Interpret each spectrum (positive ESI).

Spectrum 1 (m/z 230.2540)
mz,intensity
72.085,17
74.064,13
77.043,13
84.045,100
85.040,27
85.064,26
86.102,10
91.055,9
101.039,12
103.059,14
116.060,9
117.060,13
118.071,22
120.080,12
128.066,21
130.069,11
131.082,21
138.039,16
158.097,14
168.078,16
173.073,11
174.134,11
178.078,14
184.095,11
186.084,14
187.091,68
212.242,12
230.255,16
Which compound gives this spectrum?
Unassigned. Retention 1.1 min.

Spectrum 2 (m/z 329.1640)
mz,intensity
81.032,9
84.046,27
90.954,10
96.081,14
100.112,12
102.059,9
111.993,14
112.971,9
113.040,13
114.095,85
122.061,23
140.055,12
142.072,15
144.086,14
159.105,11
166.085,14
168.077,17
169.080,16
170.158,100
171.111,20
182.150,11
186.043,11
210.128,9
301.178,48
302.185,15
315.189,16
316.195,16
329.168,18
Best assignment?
By mass alone: 168.077 C7H10N3O2+, 122.061 C7H8NO+, 113.040 C9H5+, 96.081 C6H10N+. Retention 1.1 min.

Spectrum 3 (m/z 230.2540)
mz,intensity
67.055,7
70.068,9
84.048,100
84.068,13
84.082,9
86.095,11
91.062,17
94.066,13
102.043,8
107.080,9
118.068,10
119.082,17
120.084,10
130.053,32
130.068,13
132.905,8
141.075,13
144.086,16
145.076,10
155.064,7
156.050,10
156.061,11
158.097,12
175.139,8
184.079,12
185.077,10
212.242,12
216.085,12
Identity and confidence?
Precursor loses H2O to 212.242. Retention 1.1 min.

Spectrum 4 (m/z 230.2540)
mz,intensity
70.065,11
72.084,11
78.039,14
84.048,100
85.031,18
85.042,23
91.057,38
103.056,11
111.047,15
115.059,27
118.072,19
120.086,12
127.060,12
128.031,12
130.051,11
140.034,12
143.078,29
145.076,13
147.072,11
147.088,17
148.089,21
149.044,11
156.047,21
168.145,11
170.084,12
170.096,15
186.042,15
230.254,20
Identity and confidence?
No confident match or formula. Retention 1.1 min.

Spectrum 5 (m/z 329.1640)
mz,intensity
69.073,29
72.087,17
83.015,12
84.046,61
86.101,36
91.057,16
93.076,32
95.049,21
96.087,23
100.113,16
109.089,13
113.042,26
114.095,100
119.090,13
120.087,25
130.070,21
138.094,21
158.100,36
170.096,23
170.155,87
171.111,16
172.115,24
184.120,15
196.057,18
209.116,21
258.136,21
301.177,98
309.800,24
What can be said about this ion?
By mass alone: 170.155 C10H20NO+, 100.113 C6H14N+. Retention 1.1 min.

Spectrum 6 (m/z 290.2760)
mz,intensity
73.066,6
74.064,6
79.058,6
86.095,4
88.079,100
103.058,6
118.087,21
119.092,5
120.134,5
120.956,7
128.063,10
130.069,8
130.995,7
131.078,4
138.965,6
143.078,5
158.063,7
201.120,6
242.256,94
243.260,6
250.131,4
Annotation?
By mass alone: 73.066 C4H9O+. Retention 1.2 min.

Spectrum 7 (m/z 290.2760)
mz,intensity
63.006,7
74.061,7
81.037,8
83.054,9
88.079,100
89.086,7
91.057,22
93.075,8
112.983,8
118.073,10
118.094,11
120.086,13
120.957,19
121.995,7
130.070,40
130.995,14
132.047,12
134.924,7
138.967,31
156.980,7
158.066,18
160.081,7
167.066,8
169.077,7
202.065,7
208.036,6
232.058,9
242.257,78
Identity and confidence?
By mass alone: 74.061 C3H8NO+. Retention 1.2 min.

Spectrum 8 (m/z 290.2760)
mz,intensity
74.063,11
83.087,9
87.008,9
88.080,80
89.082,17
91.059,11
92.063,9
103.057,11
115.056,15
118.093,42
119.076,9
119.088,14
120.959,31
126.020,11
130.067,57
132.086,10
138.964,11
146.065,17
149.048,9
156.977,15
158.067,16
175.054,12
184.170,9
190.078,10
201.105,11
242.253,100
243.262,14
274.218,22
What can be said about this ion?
By mass alone: 87.008 C3H3O3+, 83.087 C6H11+. Retention 1.2 min.

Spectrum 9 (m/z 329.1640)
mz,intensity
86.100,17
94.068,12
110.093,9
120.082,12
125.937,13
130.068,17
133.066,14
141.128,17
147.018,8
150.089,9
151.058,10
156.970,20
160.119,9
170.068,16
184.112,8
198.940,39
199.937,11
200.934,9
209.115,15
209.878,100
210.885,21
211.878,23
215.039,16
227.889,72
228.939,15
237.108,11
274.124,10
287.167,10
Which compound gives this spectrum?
By mass alone: 141.128 C9H17O+, 120.082 C8H10N+. Retention 1.3 min.

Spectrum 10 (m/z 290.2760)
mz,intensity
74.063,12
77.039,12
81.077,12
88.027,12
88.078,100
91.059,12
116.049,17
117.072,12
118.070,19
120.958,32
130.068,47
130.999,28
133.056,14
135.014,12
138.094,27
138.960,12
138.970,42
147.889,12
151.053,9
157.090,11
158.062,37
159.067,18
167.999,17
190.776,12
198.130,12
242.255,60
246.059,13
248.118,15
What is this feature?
By mass alone: 77.039 C6H5+. Retention 1.3 min.

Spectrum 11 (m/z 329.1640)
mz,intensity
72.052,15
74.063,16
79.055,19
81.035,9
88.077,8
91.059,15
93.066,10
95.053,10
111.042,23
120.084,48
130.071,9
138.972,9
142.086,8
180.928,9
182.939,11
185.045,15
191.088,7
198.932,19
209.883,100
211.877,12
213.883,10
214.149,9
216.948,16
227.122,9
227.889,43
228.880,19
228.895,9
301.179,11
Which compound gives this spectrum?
By mass alone: 88.077 C4H10NO+, 81.035 C5H5O+, 79.055 C6H7+. Retention 1.4 min.

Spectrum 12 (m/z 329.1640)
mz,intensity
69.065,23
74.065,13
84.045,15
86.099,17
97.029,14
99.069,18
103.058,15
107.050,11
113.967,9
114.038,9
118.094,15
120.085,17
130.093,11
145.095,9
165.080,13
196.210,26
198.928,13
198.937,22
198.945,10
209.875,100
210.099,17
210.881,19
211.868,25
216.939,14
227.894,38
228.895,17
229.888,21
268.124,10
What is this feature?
By mass alone: 107.050 C7H7O+, 97.029 C5H5O2+, 84.045 C4H6NO+. Retention 1.4 min.

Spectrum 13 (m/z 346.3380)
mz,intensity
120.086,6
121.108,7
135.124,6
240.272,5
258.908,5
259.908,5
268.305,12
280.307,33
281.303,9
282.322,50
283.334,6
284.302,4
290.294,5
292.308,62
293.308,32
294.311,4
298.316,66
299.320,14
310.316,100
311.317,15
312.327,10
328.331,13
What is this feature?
Precursor loses 2 H2O to 310.316, CH2O2 + H2O to 282.322. Retention 1.4 min.

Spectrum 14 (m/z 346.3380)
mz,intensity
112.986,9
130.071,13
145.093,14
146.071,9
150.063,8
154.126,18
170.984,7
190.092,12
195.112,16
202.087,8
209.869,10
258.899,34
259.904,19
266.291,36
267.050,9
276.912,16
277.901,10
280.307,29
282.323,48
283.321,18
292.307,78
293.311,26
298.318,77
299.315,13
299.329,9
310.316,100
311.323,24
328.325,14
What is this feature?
Precursor loses 2 H2O to 310.316. Retention 1.4 min.

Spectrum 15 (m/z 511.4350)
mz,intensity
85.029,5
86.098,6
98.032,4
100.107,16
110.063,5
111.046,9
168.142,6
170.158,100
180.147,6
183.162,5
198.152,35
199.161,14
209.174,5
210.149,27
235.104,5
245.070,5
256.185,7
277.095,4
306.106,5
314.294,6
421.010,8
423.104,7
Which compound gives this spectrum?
By mass alone: 86.098 C5H12N+, 85.029 C4H5O2+. Retention 1.6 min.

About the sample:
Organism: Rhizoctonia solani
Acquired on: Xevo G2 Q-Tof
Preparation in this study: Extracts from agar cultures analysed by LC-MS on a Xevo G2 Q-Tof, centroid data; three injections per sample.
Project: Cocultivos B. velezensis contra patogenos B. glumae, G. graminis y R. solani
